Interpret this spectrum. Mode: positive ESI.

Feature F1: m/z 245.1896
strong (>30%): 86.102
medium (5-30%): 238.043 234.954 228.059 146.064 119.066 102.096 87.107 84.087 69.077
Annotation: Best ion formula, uncertain: C12H25N2O3+. This scan alone may not settle the call. Some main peaks are unassigned, so the spectrum may be mixed. Eluted at 2.9 min.

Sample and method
Organism or sample type: Mus musculus
MS platform: impact
Method: LC-MS C18 positive ESI, maXis Impact
Treatment: Trypanosoma cruzi infection (CL+Luc)
Infection phase: post
Extract: 50% methanol
Material: feces
Latitude and longitude as deposited: 32.84 N, 117.26 W
Time: day 7 post-infection
Health: Chagas disease (infected)
